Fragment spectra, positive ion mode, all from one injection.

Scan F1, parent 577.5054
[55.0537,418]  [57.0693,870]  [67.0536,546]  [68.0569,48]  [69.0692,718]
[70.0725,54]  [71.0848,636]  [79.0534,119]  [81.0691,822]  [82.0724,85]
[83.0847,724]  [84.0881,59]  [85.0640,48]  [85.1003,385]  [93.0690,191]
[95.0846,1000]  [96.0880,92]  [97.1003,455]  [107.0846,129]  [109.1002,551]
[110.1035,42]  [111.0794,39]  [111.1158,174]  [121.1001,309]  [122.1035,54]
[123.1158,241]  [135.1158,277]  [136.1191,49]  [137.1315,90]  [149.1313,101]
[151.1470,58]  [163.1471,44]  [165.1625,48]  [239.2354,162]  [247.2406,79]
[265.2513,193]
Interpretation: Small ions: 151.1470 C11H19+, 149.1313 C11H17+, 137.1315 C10H17+, 135.1158 C10H15+, 123.1158 C9H15+, 121.1001 C9H13+, 111.1158 C8H15+, 109.1002 C8H13+, 107.0846 C8H11+, 97.1003 C7H13+, 95.0846 C7H11+, 93.0690 C7H9+, 85.1003 C6H13+, 83.0847 C6H11+, 81.0691 C6H9+, 79.0534 C6H7+, 71.0848 C5H11+, 69.0692 C5H9+, 67.0536 C5H7+, 57.0693 C4H9+, 55.0537 C4H7+. Candidate ion formulas, none certain: C39H65N2O+ (score 0.18, explains 100%). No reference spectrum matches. Eluted at 17.0 min.

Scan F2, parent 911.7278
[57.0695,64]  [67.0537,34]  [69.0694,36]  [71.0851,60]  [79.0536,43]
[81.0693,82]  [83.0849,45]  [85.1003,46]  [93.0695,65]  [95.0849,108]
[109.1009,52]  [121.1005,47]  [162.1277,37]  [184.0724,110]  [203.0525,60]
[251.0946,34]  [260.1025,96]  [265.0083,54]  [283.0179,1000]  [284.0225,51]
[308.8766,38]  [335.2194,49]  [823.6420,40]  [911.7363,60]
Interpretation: Small ions: 109.1009 C8H13+, 95.0849 C7H11+, 93.0695 C7H9+, 81.0693 C6H9+, 71.0851 C5H11+, 57.0695 C4H9+. No confident formula. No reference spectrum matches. Eluted at 16.6 min.

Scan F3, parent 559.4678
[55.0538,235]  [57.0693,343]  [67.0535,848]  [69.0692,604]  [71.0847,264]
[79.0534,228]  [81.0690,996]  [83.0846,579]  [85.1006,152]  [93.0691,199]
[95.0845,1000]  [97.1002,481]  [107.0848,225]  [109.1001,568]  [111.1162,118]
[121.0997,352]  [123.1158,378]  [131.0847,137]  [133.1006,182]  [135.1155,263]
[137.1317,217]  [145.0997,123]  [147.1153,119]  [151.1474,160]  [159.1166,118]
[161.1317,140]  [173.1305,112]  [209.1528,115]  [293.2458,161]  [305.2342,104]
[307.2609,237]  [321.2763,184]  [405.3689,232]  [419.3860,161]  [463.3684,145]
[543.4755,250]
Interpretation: Best ion formula, uncertain: C36H63O4+. (p = 0.82). Eluted at 16.8 min.
Peak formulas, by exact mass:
m/z 55.0538 C4H7+
m/z 57.0693 C4H9+
m/z 67.0535 C5H7+
m/z 69.0692 C5H9+
m/z 71.0847 C5H11+
m/z 79.0534 C6H7+
m/z 81.0690 C6H9+
m/z 83.0846 C6H11+
m/z 85.1006 C6H13+
m/z 93.0691 C7H9+
m/z 95.0845 C7H11+
m/z 97.1002 C7H13+
m/z 107.0848 C8H11+
m/z 109.1001 C8H13+
m/z 111.1162 C8H15+
m/z 121.0997 C9H13+
m/z 123.1158 C9H15+
m/z 131.0847 C10H11+
m/z 133.1006 C10H13+
m/z 135.1155 C10H15+
m/z 137.1317 C10H17+
m/z 145.0997 C11H13+
m/z 147.1153 C11H15+
m/z 151.1474 C11H19+
m/z 159.1166 C12H15+
m/z 161.1317 C12H17+
m/z 173.1305 C13H17+
m/z 209.1528 C13H21O2+
m/z 293.2458 C19H33O2+
m/z 307.2609 C20H35O2+
m/z 321.2763 C21H37O2+
m/z 405.3689 C27H49O2+
m/z 419.3860 C28H51O2+

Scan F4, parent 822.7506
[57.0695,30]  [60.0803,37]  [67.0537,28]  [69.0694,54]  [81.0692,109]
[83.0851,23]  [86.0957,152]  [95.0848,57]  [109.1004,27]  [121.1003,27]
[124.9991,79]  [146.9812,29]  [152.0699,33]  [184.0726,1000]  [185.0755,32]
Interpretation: Small ions: 95.0848 C7H11+, 86.0957 C5H12N+, 81.0692 C6H9+, 69.0694 C5H9+. No confident formula. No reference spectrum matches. Eluted at 16.7 min.

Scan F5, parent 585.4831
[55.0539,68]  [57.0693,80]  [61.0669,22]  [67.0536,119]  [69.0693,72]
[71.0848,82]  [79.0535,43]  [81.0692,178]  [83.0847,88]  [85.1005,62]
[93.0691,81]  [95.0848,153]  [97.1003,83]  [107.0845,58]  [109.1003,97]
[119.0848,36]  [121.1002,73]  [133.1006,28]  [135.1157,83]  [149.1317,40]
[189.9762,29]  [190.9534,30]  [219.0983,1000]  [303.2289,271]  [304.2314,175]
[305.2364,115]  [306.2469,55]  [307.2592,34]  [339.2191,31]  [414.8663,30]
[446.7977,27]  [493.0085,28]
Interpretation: C36H66NaO4+; most likely C36H66O4 as [M+Na]+. No structure assigned. This scan alone may not settle the call. (p = 0.84). Eluted at 16.9 min.
Peak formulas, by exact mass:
m/z 55.0539 C4H7+
m/z 57.0693 C4H9+
m/z 67.0536 C5H7+
m/z 69.0693 C5H9+
m/z 71.0848 C5H11+
m/z 79.0535 C6H7+
m/z 81.0692 C6H9+
m/z 83.0847 C6H11+
m/z 85.1005 C6H13+
m/z 93.0691 C7H9+
m/z 95.0848 C7H11+
m/z 97.1003 C7H13+
m/z 107.0845 C8H11+
m/z 109.1003 C8H13+
m/z 121.1002 C9H13+
m/z 135.1157 C10H15+
m/z 219.0983 C11H16NaO3+
m/z 303.2289 C20H31O2+
Structure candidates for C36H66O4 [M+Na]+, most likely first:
FAHFA 36:2, CCCCCCCCC=CCCCCCCCC(=O)OC(C=CCCCCCCCC)CCCCCCC(=O)O (8%)
12-[(9Z,12Z)-octadeca-9,12-dienoyl]oxyoctadecanoic acid, CCCCCC=CCC=CCCCCCCCC(=O)OC(CCCCCC)CCCCCCCCCCC(=O)O (8%)
10-[(9Z,12Z)-octadeca-9,12-dienoyl]oxyoctadecanoic acid, CCCCCC=CCC=CCCCCCCCC(=O)OC(CCCCCCCC)CCCCCCCCC(=O)O (5%)
[(Z)-octadec-9-enoyl] (Z)-octadec-9-eneperoxoate, CCCCCCCCC=CCCCCCCCC(=O)OOC(=O)CCCCCCCC=CCCCCCCCC (4%)
11-[(9Z,12Z)-octadeca-9,12-dienoyl]oxyoctadecanoic acid, CCCCCC=CCC=CCCCCCCCC(=O)OC(CCCCCCC)CCCCCCCCCC(=O)O (3%)
other (72%)

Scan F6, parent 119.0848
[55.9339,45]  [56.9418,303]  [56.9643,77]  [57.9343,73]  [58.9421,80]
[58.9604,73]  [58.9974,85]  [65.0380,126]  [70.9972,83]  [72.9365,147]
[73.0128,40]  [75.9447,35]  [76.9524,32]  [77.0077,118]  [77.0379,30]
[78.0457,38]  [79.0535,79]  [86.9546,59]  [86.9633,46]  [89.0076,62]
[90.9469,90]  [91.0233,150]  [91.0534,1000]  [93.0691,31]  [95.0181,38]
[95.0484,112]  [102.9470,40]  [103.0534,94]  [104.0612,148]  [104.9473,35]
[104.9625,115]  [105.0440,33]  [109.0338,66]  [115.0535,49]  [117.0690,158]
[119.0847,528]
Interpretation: Best ion formula, uncertain: C9H11+. (p = 0.78). Eluted at 16.9 min.
Peak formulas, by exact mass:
m/z 65.0380 C5H5+ (loss of C4H6)
m/z 79.0535 C6H7+ (loss of C3H4)
m/z 91.0534 C7H7+ (loss of C2H4)
m/z 103.0534 C8H7+ (loss of CH4)
m/z 104.0612 C8H8+•
m/z 119.0847 C9H11+ precursor

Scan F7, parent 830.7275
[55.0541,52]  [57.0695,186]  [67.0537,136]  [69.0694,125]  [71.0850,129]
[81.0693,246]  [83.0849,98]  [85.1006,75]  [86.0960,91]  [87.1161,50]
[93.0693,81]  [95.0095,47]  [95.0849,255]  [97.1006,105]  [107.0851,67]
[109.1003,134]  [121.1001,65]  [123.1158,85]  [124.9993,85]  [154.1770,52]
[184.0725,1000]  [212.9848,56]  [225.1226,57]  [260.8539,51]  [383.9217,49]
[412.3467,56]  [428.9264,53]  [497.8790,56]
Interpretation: Small ions: 123.1158 C9H15+, 121.1001 C9H13+, 109.1003 C8H13+, 107.0851 C8H11+, 97.1006 C7H13+, 95.0849 C7H11+, 93.0693 C7H9+, 86.0960 C5H12N+, 85.1006 C6H13+, 83.0849 C6H11+, 81.0693 C6H9+, 71.0850 C5H11+, 69.0694 C5H9+, 67.0537 C5H7+, 57.0695 C4H9+, 55.0541 C4H7+. No confident formula. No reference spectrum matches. Eluted at 16.8 min.

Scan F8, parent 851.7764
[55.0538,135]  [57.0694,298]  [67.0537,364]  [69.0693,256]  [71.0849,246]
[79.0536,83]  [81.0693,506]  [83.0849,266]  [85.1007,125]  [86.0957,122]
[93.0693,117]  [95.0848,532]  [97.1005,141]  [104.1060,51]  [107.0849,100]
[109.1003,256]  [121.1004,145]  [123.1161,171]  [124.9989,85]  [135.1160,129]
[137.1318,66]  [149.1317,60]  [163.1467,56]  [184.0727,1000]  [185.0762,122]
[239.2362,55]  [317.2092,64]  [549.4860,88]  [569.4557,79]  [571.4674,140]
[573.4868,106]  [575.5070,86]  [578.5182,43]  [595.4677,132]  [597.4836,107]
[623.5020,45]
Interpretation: Small ions: 163.1467 C12H19+, 149.1317 C11H17+, 137.1318 C10H17+, 135.1160 C10H15+, 123.1161 C9H15+, 121.1004 C9H13+, 109.1003 C8H13+, 107.0849 C8H11+, 104.1060 C5H14NO+, 97.1005 C7H13+, 95.0848 C7H11+, 93.0693 C7H9+, 86.0957 C5H12N+, 85.1007 C6H13+, 83.0849 C6H11+, 81.0693 C6H9+, 79.0536 C6H7+, 71.0849 C5H11+, 69.0693 C5H9+, 67.0537 C5H7+, 57.0694 C4H9+, 55.0538 C4H7+. No confident formula. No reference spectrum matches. Eluted at 17.0 min.

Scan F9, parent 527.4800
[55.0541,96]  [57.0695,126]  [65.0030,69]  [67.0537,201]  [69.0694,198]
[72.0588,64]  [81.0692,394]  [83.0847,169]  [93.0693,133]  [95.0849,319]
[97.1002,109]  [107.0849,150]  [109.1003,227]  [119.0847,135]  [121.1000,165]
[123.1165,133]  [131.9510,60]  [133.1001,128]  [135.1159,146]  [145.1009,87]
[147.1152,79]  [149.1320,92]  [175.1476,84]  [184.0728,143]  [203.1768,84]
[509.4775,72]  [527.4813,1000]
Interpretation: Candidate ion formulas, none certain: C36H63O2+ (score 0.86, explains 84%). If right, neutral C36H62O2, [M+H]+. Assuming C36H63O2+: assigned ions: 175.1476 C13H19+, 149.1320 C11H17+, 147.1152 C11H15+, 145.1009 C11H13+, 135.1159 C10H15+, 133.1001 C10H13+, 123.1165 C9H15+, 121.1000 C9H13+, 119.0847 C9H11+, 109.1003 C8H13+, 107.0849 C8H11+, 97.1002 C7H13+, 95.0849 C7H11+, 93.0693 C7H9+, 83.0847 C6H11+, 81.0692 C6H9+, 69.0694 C5H9+, 67.0537 C5H7+, 57.0695 C4H9+, 55.0541 C4H7+. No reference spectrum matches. Eluted at 16.9 min.

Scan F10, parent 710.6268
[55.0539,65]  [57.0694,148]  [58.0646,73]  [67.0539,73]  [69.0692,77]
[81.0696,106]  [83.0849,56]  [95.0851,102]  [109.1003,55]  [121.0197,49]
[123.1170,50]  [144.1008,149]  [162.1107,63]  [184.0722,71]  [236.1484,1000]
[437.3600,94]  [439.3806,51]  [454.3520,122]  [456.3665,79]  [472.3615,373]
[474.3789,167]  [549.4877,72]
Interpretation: Best ion formula, uncertain: C43H84NO6+. (p = 0.51). Eluted at 16.8 min.
Peak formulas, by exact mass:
m/z 55.0539 C4H7+
m/z 57.0694 C4H9+
m/z 67.0539 C5H7+
m/z 69.0692 C5H9+
m/z 81.0696 C6H9+
m/z 83.0849 C6H11+
m/z 95.0851 C7H11+
m/z 109.1003 C8H13+
m/z 162.1107 C7H16NO3+
m/z 236.1484 C10H22NO5+
m/z 437.3600 C27H49O4+
m/z 456.3665 C26H50NO5+
m/z 472.3615 C26H50NO6+

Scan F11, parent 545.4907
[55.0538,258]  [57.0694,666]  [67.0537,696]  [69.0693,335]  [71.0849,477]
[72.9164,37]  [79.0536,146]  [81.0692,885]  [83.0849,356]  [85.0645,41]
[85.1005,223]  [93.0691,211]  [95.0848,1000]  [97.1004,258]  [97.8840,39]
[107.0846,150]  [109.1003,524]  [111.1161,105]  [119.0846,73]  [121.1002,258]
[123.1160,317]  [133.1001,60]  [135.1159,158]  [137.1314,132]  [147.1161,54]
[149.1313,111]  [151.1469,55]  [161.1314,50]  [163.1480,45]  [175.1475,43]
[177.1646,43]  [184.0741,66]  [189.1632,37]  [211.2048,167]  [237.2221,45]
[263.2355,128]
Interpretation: A weak lead: FA 36:3;O2, C36H66O4, [M+H-H2O]+. (p = 0.58). Eluted at 16.9 min.
Peak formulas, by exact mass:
m/z 55.0538 C4H7+
m/z 57.0694 C4H9+
m/z 67.0537 C5H7+
m/z 69.0693 C5H9+
m/z 71.0849 C5H11+
m/z 79.0536 C6H7+
m/z 81.0692 C6H9+
m/z 83.0849 C6H11+
m/z 85.0645 C5H9O+
m/z 85.1005 C6H13+
m/z 93.0691 C7H9+
m/z 95.0848 C7H11+
m/z 97.1004 C7H13+
m/z 107.0846 C8H11+
m/z 109.1003 C8H13+
m/z 111.1161 C8H15+
m/z 119.0846 C9H11+
m/z 121.1002 C9H13+
m/z 123.1160 C9H15+
m/z 133.1001 C10H13+
m/z 135.1159 C10H15+
m/z 137.1314 C10H17+
m/z 147.1161 C11H15+
m/z 149.1313 C11H17+
m/z 151.1469 C11H19+
m/z 161.1314 C12H17+
m/z 175.1475 C13H19+
m/z 211.2048 C14H27O+
m/z 263.2355 C18H31O+

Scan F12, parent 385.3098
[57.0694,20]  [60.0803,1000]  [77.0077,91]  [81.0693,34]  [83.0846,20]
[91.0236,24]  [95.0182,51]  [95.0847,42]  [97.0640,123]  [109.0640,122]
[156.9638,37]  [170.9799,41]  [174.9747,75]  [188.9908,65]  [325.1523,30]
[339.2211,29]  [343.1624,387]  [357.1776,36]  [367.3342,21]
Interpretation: Small ions: 109.0640 C7H9O+, 97.0640 C6H9O+, 60.0803 C3H10N+. No confident formula. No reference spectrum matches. Eluted at 17.0 min.

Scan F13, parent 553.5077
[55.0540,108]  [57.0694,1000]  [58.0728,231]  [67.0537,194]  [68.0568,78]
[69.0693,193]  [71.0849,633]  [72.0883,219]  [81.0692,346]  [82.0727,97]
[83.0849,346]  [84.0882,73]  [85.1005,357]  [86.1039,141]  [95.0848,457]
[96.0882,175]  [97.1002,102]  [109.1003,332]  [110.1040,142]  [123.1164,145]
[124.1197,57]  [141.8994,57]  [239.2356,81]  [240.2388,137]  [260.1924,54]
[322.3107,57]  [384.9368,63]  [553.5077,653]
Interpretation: Best ion formula, uncertain: C35H67O4+. What was isolated is the M+2 isotope of that ion. (p = 0.59). Eluted at 16.9 min.

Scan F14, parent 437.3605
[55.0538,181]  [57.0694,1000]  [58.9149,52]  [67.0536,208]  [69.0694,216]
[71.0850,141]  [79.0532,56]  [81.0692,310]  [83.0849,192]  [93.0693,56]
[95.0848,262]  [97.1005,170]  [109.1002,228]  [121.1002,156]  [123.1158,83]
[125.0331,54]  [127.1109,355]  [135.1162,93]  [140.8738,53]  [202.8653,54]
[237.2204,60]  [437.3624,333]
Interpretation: A weak lead: MG 22:0, C25H50O4, [M+Na]+. (p = 0.56). Eluted at 16.8 min.
Peak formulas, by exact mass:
m/z 55.0538 C4H7+
m/z 57.0694 C4H9+
m/z 67.0536 C5H7+
m/z 69.0694 C5H9+
m/z 71.0850 C5H11+
m/z 79.0532 C6H7+
m/z 81.0692 C6H9+
m/z 83.0849 C6H11+
m/z 93.0693 C7H9+
m/z 95.0848 C7H11+
m/z 97.1005 C7H13+
m/z 109.1002 C8H13+
m/z 121.1002 C9H13+
m/z 123.1158 C9H15+
m/z 127.1109 C8H15O+
m/z 135.1162 C10H15+
m/z 237.2204 C16H29O+

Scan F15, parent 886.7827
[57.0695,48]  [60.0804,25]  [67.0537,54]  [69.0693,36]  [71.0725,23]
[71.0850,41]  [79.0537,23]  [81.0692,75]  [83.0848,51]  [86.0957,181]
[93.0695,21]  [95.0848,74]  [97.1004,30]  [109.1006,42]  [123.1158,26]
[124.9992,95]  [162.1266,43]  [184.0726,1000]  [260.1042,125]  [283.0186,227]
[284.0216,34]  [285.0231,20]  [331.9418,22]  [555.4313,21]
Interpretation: Small ions: 95.0848 C7H11+, 86.0957 C5H12N+, 83.0848 C6H11+, 81.0692 C6H9+, 67.0537 C5H7+. No confident formula. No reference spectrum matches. Eluted at 16.5 min.

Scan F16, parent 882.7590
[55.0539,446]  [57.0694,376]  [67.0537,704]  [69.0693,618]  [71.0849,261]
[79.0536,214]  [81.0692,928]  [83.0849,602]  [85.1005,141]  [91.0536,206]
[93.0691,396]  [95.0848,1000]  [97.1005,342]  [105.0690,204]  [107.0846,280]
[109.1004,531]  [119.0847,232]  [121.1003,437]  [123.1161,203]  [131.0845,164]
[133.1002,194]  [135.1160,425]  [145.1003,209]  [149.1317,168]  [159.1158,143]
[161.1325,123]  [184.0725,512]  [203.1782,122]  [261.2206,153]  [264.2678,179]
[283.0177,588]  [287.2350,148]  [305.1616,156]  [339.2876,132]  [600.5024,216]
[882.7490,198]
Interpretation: Small ions: 159.1158 C12H15+, 149.1317 C11H17+, 145.1003 C11H13+, 135.1160 C10H15+, 133.1002 C10H13+, 131.0845 C10H11+, 123.1161 C9H15+, 121.1003 C9H13+, 119.0847 C9H11+, 109.1004 C8H13+, 107.0846 C8H11+, 105.0690 C8H9+, 97.1005 C7H13+, 95.0848 C7H11+, 93.0691 C7H9+, 91.0536 C7H7+, 85.1005 C6H13+, 83.0849 C6H11+, 81.0692 C6H9+, 79.0536 C6H7+, 71.0849 C5H11+, 69.0693 C5H9+, 67.0537 C5H7+, 57.0694 C4H9+, 55.0539 C4H7+. No confident formula. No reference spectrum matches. Eluted at 17.0 min.

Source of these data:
Acquired on: Orbitrap Fusion Lumos
Sample: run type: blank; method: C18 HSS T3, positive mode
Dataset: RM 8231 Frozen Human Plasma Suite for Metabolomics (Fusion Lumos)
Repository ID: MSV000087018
